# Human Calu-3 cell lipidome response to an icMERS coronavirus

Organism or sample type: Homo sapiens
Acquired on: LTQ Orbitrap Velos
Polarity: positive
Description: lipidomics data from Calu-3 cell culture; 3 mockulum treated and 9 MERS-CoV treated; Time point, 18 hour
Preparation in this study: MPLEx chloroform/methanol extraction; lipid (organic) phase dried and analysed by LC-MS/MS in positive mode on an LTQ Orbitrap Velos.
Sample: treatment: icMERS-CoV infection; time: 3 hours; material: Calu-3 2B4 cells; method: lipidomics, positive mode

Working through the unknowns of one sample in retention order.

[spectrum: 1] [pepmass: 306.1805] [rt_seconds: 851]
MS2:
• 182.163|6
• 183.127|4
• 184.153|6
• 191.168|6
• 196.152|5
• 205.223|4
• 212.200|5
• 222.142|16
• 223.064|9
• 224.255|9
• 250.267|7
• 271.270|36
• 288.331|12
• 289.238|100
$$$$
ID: Ion formula probably C16H24N3O3+. A better scan would help confirm this. Some main peaks are unassigned, so the spectrum may be mixed.

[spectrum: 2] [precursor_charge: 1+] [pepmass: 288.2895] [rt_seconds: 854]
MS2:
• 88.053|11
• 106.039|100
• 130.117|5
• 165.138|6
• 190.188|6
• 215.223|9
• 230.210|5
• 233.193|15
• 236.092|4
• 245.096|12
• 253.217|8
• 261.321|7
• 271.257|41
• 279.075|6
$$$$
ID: Ion formula probably C17H38NO2+. Some main peaks are unassigned, so the spectrum may be mixed.

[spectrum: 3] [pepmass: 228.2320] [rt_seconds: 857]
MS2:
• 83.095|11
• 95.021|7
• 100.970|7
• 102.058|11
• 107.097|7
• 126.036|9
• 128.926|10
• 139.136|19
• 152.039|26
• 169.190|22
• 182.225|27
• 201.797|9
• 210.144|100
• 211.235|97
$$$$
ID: Ion formula probably C14H30NO+. A better scan would help confirm this. Some main peaks are unassigned, so the spectrum may be mixed.

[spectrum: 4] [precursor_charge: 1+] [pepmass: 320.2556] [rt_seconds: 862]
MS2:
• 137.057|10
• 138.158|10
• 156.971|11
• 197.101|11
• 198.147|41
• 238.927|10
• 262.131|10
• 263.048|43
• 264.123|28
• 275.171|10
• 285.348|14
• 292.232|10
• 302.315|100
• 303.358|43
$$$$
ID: The ion is C18H35NNaO2+. Another ion of the same compound would help confirm this.

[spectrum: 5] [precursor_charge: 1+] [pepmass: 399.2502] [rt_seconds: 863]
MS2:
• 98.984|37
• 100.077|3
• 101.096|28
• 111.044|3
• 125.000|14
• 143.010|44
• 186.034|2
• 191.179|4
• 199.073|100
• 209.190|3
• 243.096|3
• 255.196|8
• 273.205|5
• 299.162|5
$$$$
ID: [M+H]+ of C18H39O7P, probably Tri(butoxyethyl)phosphate, CCCCOCCOP(=O)(OCCOCCCC)OCCOCCCC. Likely class: Organic phosphoric acids and derivatives. (p = 0.88).
Possible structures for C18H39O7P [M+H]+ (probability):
- Tri(butoxyethyl)phosphate, CCCCOCCOP(=O)(OCCOCCCC)OCCOCCCC 0.88
- not listed 0.12
Peaks:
- 98.984 H4O4P+
- 101.096 C6H13O+ (piece *CCOCCCC)
- 125.000 C2H6O4P+
- 143.010 C2H8O5P+
- 191.179 C14H23+
- 199.073 C6H16O5P+
- 255.196 C15H27O3+
- 299.162 C12H28O6P+ (piece *OP(=O)(OCCOCCCC)OCCOCCCC)

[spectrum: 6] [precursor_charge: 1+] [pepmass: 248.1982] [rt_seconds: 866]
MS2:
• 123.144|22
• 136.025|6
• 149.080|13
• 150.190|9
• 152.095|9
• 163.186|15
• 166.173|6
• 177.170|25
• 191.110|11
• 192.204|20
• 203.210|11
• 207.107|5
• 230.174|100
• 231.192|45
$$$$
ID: Ion formula probably C14H27NNaO+. Another ion of the same compound would help confirm this. Some main peaks are unassigned, so the spectrum may be mixed.

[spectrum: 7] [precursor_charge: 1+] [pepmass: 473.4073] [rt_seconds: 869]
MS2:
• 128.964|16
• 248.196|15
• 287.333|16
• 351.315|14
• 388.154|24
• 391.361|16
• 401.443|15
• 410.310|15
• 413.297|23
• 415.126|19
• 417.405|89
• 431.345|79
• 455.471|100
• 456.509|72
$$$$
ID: Ion formula probably C28H54N2NaO2+. Another ion of the same compound would help confirm this. Some main peaks are unassigned, so the spectrum may be mixed.

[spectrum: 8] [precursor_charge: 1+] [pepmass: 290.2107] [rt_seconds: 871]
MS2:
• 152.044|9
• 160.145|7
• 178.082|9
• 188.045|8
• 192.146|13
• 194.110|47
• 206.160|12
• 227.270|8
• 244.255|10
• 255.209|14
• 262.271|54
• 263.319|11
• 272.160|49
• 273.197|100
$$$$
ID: Ion formula probably C18H28NO2+. Some main peaks are unassigned, so the spectrum may be mixed.

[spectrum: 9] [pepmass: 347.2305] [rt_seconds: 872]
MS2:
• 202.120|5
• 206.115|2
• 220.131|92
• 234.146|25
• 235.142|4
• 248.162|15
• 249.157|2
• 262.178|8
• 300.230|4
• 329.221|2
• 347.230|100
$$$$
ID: Ion formula probably C18H32N2NaO3+. (p = 0.56).
Peaks:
- 202.120 C11H17NNaO+
- 220.131 C11H19NNaO2+
- 234.146 C12H21NNaO2+
- 235.142 C11H20N2NaO2+
- 248.162 C13H23NNaO2+ loss of C5H9NO
- 262.178 C14H25NNaO2+ loss of C4H7NO
- 347.230 precursor

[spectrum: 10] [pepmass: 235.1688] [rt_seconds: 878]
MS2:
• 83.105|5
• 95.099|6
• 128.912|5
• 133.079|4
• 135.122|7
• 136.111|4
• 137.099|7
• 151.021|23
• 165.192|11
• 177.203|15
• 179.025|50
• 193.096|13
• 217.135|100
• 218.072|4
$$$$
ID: The ion is C15H23O2+. A better scan would help confirm this. Some main peaks are unassigned, so the spectrum may be mixed.

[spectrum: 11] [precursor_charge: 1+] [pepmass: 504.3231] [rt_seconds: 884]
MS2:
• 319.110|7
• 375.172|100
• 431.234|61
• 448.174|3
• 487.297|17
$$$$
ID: Ion formula probably C29H47NO4P+. (p = 0.59).
Possible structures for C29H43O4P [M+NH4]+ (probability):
- CC(C)(C)c1cc2c(c(C(C)(C)C)c1)OP(=O)(O)Oc1c(cc(C(C)(C)C)cc1C(C)(C)C)C2 0.47
- not listed 0.53
Peaks:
- 319.110 C17H20O4P+
- 375.172 C21H28O4P+
- 431.234 C25H36O4P+ loss of C4H11N
- 487.297 C29H44O4P+ loss of NH3

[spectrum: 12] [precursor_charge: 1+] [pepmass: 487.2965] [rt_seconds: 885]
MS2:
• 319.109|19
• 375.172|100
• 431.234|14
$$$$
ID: [M+H]+ of C29H43O4P; best candidate, uncertain: CC(C)(C)c1cc2c(c(C(C)(C)C)c1)OP(=O)(O)Oc1c(cc(C(C)(C)C)cc1C(C)(C)C)C2. Likely class: Organic phosphoric acids and derivatives. (p = 0.54).
Possible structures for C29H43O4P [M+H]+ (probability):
- CC(C)(C)c1cc2c(c(C(C)(C)C)c1)OP(=O)(O)Oc1c(cc(C(C)(C)C)cc1C(C)(C)C)C2 0.54
- CC(C)(C)c1ccc2c(C(C)(C)C)c1Cc1c(C(C)(C)C)ccc(c1C(C)(C)C)OP(=O)(O)O2 0.04
- COP1(=O)Oc2c(cc(C(C)(C)C)cc2C(C)(C)C)-c2cc(C(C)(C)C)cc(C(C)(C)C)c2O1 0.04
- CC(C)(C)c1cc2c(c(C(C)(C)C)c1)Cc1c(cc(C(C)(C)C)cc1C(C)(C)C)OP(=O)(O)O2 0.04
- not listed 0.34
Peaks:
- 319.109 C17H20O4P+
- 375.172 C21H28O4P+
- 431.234 C25H36O4P+ loss of C4H8

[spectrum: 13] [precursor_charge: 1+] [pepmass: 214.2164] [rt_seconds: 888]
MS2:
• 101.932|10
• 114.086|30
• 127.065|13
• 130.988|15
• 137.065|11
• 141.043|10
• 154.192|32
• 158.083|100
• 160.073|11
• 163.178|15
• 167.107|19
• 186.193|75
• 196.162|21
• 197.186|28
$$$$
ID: Ion formula probably C13H28NO+. A better scan would help confirm this. Some main peaks are unassigned, so the spectrum may be mixed.

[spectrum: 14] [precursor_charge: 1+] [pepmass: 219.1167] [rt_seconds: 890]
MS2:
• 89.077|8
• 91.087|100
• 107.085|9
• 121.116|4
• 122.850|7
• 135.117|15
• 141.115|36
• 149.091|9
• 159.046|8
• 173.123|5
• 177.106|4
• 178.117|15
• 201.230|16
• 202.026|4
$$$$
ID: Low-mass fragments fit 91.087 C3H11N2O+. No confident formula. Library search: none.

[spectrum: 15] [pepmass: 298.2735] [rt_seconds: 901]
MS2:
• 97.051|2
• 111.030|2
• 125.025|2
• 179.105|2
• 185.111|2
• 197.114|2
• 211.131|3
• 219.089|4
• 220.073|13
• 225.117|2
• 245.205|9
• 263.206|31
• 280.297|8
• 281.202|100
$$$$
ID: Ion formula probably C18H36NO2+. A better scan would help confirm this. Some main peaks are unassigned, so the spectrum may be mixed.
